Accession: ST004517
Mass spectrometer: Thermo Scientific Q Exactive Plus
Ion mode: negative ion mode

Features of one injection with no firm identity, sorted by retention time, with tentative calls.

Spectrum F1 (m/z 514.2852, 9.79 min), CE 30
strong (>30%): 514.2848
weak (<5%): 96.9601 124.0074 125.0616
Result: C26H44NO7S-; most likely C26H45NO7S as [M-H]-. No structure assigned. Likely class: Steroids and steroid derivatives. Estimated probability 0.73.
Peak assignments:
- 96.9601: HO4S-
- 124.0074: C2H6NO3S-
- 125.0616: C7H9O2-
- 514.2848: C26H44NO7S- precursor
Structure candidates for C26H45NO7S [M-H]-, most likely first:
- CC(CCC(=O)NCCS(=O)(=O)O)C1CCC2C3(O)CCC4CC(O)CCC4(C)C3CC(O)C12C, p=0.26
- CC(CCC(=O)NCCS(=O)(=O)O)C1CCC2C3CC(O)C4CC(O)CCC4(C)C3CC(O)C12C, p=0.08
- CC(CCC(O)=NCCOS(=O)(=O)O)C1CCC2C3C(O)CC4CC(O)CCC4(C)C3CCC12C, p=0.07
- taurohyocholic acid, CC(CCC(=O)NCCS(=O)(=O)O)C1CCC2C3C(O)C(O)C4CC(O)CCC4(C)C3CCC12C, p=0.05
- not listed, p=0.54

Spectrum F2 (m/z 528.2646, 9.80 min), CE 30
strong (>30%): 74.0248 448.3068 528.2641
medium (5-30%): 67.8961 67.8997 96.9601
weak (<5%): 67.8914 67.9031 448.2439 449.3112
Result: Best ion formula, uncertain: C26H42NO8S-. The call may need more than this one scan. Estimated probability 0.72.
Peak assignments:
- 74.0248: C2H4NO2-
- 96.9601: HO4S-
- 448.3068: C26H42NO5-
- 528.2641: C26H42NO8S- precursor
Structure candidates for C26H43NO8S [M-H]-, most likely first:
- CC(CCC(=O)NCC(=O)O)C1CCC2C3C(O)CC4CC(OS(=O)(=O)O)CCC4(C)C3CCC12C, p=0.18
- glycochenodeoxycholic acid 7-sulfate, CC(CCC(=O)NCC(=O)O)C1CCC2C3C(OS(=O)(=O)O)CC4CC(O)CCC4(C)C3CCC12C, p=0.07
- glycodeoxycholic acid 3-sulfate, CC(CCC(=O)NCC(=O)O)C1CCC2C3CCC4CC(OS(=O)(=O)O)CCC4(C)C3CC(O)C12C, p=0.03
- not listed, p=0.72

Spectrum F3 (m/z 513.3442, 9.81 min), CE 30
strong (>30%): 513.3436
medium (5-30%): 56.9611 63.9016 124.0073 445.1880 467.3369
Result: Best ion formula, uncertain: C28H49O8-.

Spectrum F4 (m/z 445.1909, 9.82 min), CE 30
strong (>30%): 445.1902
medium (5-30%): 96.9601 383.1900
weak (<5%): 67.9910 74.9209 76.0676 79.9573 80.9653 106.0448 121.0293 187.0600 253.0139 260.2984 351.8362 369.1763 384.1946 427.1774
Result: C21H33O8S-; most likely C21H34O8S as [M-H]-. No structure assigned. Estimated probability 0.75.
Peak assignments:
- 67.9910: C3O2-•
- 80.9653: HO3S-
- 96.9601: HO4S-
- 121.0293: C7H5O2-
- 383.1900: C20H31O5S-
- 445.1902: C21H33O8S- precursor
Structure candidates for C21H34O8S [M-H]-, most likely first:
- Ptilosteroid A, C=CC1C(O)C(O)C2C3CCC4C(O)C(O)C(OS(=O)(=O)O)CC4(C)C3CCC12C, p=0.11
- CC12CCC(O)CC1CCC1C2CCC2(C)C1CCC2(O)C(OS(=O)(=O)O)C(=O)O (in silico), p=0.03
- CC12CCC(OS(=O)(=O)O)CC1CCC1C2CCC2(C)C1CCC2(O)C(O)C(=O)O (in silico), p=0.03
- not listed, p=0.83

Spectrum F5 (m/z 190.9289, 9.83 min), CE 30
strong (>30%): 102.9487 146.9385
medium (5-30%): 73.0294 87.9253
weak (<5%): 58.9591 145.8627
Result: Likely inorganic or metal-containing ion. Estimated probability 0.80.

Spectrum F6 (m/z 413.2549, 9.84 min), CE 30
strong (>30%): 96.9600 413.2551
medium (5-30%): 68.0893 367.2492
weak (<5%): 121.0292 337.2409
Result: Best ion formula, uncertain: C22H37O7-.

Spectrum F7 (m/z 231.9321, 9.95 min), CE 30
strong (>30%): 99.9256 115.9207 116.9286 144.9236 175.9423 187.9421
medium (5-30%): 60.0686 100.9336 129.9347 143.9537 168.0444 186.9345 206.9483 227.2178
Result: Likely inorganic or metal-containing ion. Estimated probability 0.80.

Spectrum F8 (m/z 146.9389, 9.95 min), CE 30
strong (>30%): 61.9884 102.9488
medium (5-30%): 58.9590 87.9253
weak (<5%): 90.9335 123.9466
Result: Likely inorganic or metal-containing ion. Estimated probability 0.80. The spectrum may be mixed.

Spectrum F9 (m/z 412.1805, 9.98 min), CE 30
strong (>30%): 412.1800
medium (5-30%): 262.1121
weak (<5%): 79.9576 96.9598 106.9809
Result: Best ion formula, uncertain: C20H30NO6S-. Estimated probability 0.52.
Peak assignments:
- 106.9809: C2H3O3S-
- 262.1121: C11H20NO4S-
- 412.1800: C20H30NO6S- precursor
Structure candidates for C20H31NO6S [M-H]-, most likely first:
- Cc1c(O)cc2c(c1C)OC(C)(CCCC(C)C(=O)NCCS(=O)(=O)O)CC2 (in silico), p=0.15
- not listed, p=0.85

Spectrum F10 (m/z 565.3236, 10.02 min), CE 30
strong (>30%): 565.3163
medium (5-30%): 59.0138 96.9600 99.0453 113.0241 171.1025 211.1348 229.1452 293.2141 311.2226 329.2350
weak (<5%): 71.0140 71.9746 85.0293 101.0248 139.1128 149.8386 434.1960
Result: No confident formula. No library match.

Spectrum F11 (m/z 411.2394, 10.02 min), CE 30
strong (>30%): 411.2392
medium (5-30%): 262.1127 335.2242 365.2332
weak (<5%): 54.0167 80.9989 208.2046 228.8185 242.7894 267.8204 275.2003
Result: The ion is C22H35O7-. This scan alone may not settle the call.

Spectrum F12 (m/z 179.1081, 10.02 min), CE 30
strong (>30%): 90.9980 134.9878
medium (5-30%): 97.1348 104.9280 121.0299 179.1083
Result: Best ion formula, uncertain: C11H15O2-. Another ion of the same compound would help confirm this. Much of the strong signal is not assigned to this ion.

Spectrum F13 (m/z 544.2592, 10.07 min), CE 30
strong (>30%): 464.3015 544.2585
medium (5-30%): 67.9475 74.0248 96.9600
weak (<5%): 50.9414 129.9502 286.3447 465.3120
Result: Tentatively CC(CCC(=O)NCC(=O)O)C1CCC2C3C(O)CC4CC(OS(=O)(=O)O)CCC4(C)C3CC(O)C12C or a related isomer (C26H43NO9S, [M-H]-). Likely class: Steroids and steroid derivatives. Estimated probability 0.51.
Peak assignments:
- 74.0248: C2H4NO2-
- 96.9600: HO4S-
- 464.3015: C26H42NO6-
- 544.2585: C26H42NO9S- precursor
Structure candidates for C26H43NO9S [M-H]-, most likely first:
- CC(CCC(=O)NCC(=O)O)C1CCC2C3C(O)CC4CC(OS(=O)(=O)O)CCC4(C)C3CC(O)C12C, p=0.13
- CC(CCC(=O)NCC(=O)O)C1CCC2C3C(OS(=O)(=O)O)CC4CC(O)CCC4(C)C3CC(O)C12C, p=0.10
- Cholane glycine derivative, CC(CCC(=O)NCC(=O)O)C1CCC2C3C(O)CC4CC(O)CCC4(C)C3CC(OS(=O)(=O)O)C12C, p=0.06
- not listed, p=0.71

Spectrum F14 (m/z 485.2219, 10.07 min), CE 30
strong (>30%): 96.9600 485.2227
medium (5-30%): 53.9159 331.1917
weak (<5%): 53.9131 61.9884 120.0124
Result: C24H37O8S-; most likely C24H38O8S as [M-H]-. No structure assigned. Likely class: Steroids and steroid derivatives. Estimated probability 0.80.
Peak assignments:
- 96.9600: HO4S-
- 331.1917: C20H27O4-
- 485.2227: C24H37O8S- precursor
Structure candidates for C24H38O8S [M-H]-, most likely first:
- CC(CCC(=O)O)C1CCC2C3C(OS(=O)(=O)O)CC4CC(=O)CCC4(C)C3CC(O)C12C, p=0.23
- CC(CCC(=O)O)C1CCC2C3C(O)CC4CC(OS(=O)(=O)O)CCC4(C)C3CC(=O)C12C (in silico), p=0.05
- not listed, p=0.72

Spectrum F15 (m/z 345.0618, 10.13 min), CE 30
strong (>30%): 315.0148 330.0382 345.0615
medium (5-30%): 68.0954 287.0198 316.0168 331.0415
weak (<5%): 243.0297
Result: Tentatively Axillarin, COc1c(O)cc2oc(-c3ccc(O)c(O)c3)c(OC)c(=O)c2c1O or a related isomer (C17H14O8, [M-H]-). Likely class: Flavonoids. Estimated probability 0.67.
Peak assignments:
- 330.0382: C16H10O8-•
- 345.0615: C17H13O8- precursor

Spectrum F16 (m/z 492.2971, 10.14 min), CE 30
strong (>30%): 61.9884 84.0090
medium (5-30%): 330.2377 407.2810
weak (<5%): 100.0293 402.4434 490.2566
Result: Best ion formula, uncertain: C27H42NO7-. This scan alone may not settle the call. Estimated probability 0.82.
Peak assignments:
- 84.0090: C3H2NO2-
- 407.2810: C24H39O5-

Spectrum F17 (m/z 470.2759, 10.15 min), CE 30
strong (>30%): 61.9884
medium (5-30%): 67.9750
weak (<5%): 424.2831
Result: Best ion formula, uncertain: C24H40NO8-. Estimated probability 0.54.

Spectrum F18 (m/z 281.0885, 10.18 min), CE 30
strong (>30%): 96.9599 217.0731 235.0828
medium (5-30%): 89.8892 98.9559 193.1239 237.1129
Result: Best ion formula, uncertain: C10H17O9-. This scan alone may not settle the call.

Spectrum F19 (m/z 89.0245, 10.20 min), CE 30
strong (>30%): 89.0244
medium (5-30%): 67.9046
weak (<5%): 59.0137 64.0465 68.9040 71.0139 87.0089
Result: C3H5O3-; most likely C3H6O3 as [M-H]-. No structure assigned.

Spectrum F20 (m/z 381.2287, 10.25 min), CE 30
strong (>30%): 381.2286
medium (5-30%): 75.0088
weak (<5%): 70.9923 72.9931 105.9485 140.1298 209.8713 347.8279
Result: Best ion formula, uncertain: C21H33O6-. Estimated probability 0.85.
Peak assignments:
- 72.9931: C2HO3-
- 75.0088: C2H3O3-
- 381.2286: C21H33O6- precursor
Structure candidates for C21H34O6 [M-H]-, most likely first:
- COCCCCCCC=C(O)C1C(O)CC2CC(CCOCC(=O)O)=CC21, p=0.14
- COCCCCCCCC(=O)C1C(O)CC2CC(CCOCC(=O)O)=CC21, p=0.04
- CC12CCC(O)CC1CCC1C2C(O)CC2(C)C1CCC2(O)C(O)C(=O)O, p=0.04
- not listed, p=0.78

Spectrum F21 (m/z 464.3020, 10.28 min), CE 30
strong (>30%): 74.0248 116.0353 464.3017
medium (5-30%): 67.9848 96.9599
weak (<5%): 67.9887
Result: C26H42NO6-; most likely C26H43NO6 as [M-H]-. No structure assigned. Likely class: Steroids and steroid derivatives. Estimated probability 0.99.
Peak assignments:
- 74.0248: C2H4NO2-
- 116.0353: C4H6NO3-
- 464.3017: C26H42NO6- precursor
Structure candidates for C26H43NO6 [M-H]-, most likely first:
- CC(C(O)CC(=O)NCC(=O)O)C1CCC2C3C(O)CC4CC(O)CCC4(C)C3CCC12C (in silico), p=0.11
- not listed, p=0.89

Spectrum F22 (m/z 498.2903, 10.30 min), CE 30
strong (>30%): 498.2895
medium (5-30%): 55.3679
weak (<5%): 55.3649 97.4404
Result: Best ion formula, uncertain: C26H44NO6S-. This scan alone may not settle the call.

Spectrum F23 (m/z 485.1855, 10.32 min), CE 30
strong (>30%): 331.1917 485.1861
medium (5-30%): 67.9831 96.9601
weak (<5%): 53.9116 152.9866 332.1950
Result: Best ion formula, uncertain: C23H33O9S-. Estimated probability 0.57.
Peak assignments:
- 96.9601: HO4S-
- 331.1917: C20H27O4-
- 485.1861: C23H33O9S- precursor

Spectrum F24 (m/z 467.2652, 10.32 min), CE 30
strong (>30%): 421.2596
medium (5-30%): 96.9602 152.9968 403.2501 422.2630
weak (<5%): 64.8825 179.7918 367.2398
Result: Best ion formula, uncertain: C25H39O8-. This scan alone may not settle the call. Estimated probability 0.86.
Peak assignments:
- 421.2596: C24H37O6-

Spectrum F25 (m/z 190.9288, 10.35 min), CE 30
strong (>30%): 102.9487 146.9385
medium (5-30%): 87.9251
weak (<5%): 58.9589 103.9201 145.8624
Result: Likely inorganic or metal-containing ion. Estimated probability 0.80.
